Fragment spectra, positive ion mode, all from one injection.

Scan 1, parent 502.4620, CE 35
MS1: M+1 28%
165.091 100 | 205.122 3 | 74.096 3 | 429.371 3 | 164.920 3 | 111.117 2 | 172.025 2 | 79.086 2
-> Tentative formulas, best first: C33H60NO2+ (score 0.77, explains 79%). Top candidate: [M+H]+ of C33H59NO2. Low-mass fragments fit 165.091 C10H13O2+. tR 4.6 min.

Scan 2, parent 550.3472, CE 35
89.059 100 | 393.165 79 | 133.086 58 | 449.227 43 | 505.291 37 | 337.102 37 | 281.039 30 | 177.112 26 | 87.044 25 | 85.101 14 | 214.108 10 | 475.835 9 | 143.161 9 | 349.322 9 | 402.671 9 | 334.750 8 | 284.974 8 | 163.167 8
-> Tentative formulas, best first: C29H48N3O7+ (score 0.57, explains 77%). Top candidate: [M+H]+ of C29H47N3O7. Under C29H48N3O7+: fragments: 505.291 C27H41N2O7+, 449.227 C23H33N2O7+, 393.165 C19H25N2O7+, 349.322 C22H41N2O+, 337.102 C15H17N2O7+, 281.039 C11H9N2O7+, 87.044 C4H7O2+, 85.101 C6H13+. The spectrum may be mixed. tR 4.6 min.

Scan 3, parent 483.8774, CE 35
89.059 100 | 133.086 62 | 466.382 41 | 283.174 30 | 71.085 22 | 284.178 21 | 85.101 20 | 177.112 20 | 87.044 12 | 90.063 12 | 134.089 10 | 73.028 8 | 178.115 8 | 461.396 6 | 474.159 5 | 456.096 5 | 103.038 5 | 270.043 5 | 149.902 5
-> Low-mass fragments fit 89.059 C4H9O2+, 87.044 C4H7O2+, 85.101 C6H13+, 73.028 C3H5O2+, 71.085 C5H11+. Often a marker: 89.059 (polyethylene glycol unit); isomers are possible. The spectrum may be mixed. tR 4.6 min.

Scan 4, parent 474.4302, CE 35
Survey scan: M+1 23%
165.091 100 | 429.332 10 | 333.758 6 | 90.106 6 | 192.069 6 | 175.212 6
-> Tentative formulas, best first: C31H56NO2+ (score 0.46, explains 44%). Low-mass fragments fit 165.091 C10H13O2+. tR 4.6 min.

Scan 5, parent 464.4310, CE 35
149.023 100 | 89.059 77 | 447.404 48 "C26H55O5+" | 71.085 44 "C5H11+" | 85.101 37 "C6H13+" | 133.085 29 | 195.122 26 "C8H19O5+" | 281.825 14 | 122.887 13
-> Ion formula C26H58NO5+; adduct and structure open. Class: Organooxygen compounds. This scan alone may not settle the call. Estimated probability 0.96. The spectrum may be mixed. tR 4.6 min.

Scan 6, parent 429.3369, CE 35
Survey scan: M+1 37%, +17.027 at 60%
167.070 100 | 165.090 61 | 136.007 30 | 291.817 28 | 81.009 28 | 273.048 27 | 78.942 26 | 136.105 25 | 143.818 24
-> Best ion formula, uncertain: C28H45O3+. This scan alone may not settle the call. tR 4.6 min.

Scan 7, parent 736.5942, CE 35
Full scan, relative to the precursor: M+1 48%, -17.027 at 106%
231.170 100 "C11H23N2O3+" | 86.096 61 "C5H12N+" | 489.404 56 | 719.570 51 "C39H80N2O7P+" | 273.207 39 | 606.481 37 | 591.068 32 | 268.027 28 | 154.955 23 | 120.046 21 | 97.091 15 | 88.070 15
-> Best ion formula, uncertain: C39H83N3O7P+. This ion alone may not settle the call. Estimated probability 0.75. tR 4.6 min.

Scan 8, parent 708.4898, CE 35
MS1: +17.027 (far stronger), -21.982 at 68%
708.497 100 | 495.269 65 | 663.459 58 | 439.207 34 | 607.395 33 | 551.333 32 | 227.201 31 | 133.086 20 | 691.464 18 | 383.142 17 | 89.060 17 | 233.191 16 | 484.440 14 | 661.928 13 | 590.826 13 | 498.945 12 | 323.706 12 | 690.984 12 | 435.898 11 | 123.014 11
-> Mass differences fit NH3 to 691.464. Low-mass fragments fit 89.060 C4H9O2+. Often a marker: 89.060 (polyethylene glycol unit); isomers are possible. tR 4.7 min.

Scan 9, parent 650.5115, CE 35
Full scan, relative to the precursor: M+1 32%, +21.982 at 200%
552.534 100 "C35H70NO3+" | 534.525 12 | 133.086 7 | 326.306 7 | 268.263 6 "C17H34NO+" | 121.977 6 | 202.049 6 | 139.148 6 "C10H19+" | 264.014 5 | 245.196 5 | 550.783 5 | 89.060 5
-> Best ion formula, uncertain: C35H73NO7P+. Estimated probability 0.65. tR 4.7 min.

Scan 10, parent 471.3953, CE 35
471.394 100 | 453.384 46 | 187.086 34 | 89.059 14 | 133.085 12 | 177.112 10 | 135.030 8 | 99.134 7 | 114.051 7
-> Mass differences fit H2O to 453.384. Low-mass fragments fit 135.030 C5H3N4O+, 89.059 C4H9O2+. Often a marker: 89.059 (polyethylene glycol unit); isomers are possible. The spectrum may be mixed. tR 4.7 min.

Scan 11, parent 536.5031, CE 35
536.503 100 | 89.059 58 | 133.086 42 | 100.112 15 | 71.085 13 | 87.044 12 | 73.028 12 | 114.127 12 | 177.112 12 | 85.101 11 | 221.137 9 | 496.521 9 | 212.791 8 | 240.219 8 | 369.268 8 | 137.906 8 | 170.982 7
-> Low-mass fragments fit 114.127 C7H16N+, 100.112 C6H14N+, 89.059 C4H9O2+, 87.044 C4H7O2+, 85.101 C6H13+, 73.028 C3H5O2+, 71.085 C5H11+. Often a marker: 89.059 (polyethylene glycol unit); isomers are possible. The spectrum may be mixed. tR 4.7 min.

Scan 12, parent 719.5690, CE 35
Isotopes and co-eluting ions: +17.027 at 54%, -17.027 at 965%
184.074 100 "C12H10NO+" | 86.097 16 "C5H12N+" | 89.060 6 | 86.077 5 | 432.898 5 | 231.171 5 "C11H23N2O3+" | 495.113 5 | 243.750 4 | 509.034 4 | 389.782 4 | 570.412 4 | 196.057 4 | 254.168 4 | 198.191 4
-> Best ion formula, uncertain: C39H80N2O7P+. Class: Glycerophospholipids. Estimated probability 0.76. tR 4.7 min.

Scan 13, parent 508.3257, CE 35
89.059 100 | 133.086 40 | 254.247 35 "C16H32NO+" | 490.299 25 | 204.975 25 | 472.990 25 | 74.096 24 "C4H12N+" | 334.708 24 | 212.218 23 | 196.996 23 | 169.144 23 | 77.087 21 | 162.128 21 "C11H16N+"
-> Best ion formula, uncertain: C28H46NO7+. Estimated probability 0.75. tR 4.7 min.

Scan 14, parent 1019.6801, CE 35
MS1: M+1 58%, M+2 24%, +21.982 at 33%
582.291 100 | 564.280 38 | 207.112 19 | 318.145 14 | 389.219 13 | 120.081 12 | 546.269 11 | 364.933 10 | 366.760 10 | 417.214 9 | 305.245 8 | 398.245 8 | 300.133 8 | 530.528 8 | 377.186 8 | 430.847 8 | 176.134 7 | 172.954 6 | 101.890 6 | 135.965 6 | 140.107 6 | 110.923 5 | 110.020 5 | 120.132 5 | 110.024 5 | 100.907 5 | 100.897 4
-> Low-mass fragments fit 140.107 C8H14NO+, 120.081 C8H10N+. tR 4.7 min.

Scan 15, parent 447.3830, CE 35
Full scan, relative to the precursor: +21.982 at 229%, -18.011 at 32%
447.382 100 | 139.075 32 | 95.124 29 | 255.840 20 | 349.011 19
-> Best ion formula, uncertain: C29H51O3+. This scan alone may not settle the call. tR 4.7 min.

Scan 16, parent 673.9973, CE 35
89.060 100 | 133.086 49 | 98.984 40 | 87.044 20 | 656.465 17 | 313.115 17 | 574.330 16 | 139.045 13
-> Low-mass fragments fit 89.060 C4H9O2+, 87.044 C4H7O2+. Often a marker: 89.060 (polyethylene glycol unit); isomers are possible. tR 4.7 min.

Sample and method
Species: Homo sapiens
Acquired on: Obitrap ID-X Tribrid
Study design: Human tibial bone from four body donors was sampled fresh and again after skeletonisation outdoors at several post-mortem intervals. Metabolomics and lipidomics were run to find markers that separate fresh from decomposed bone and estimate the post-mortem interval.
Time: 219 days post-mortem
Decomposition stage: Skeletonised
Clinical group: deceased body donor
Method: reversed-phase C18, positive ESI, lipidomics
Material: tibial bone
Title: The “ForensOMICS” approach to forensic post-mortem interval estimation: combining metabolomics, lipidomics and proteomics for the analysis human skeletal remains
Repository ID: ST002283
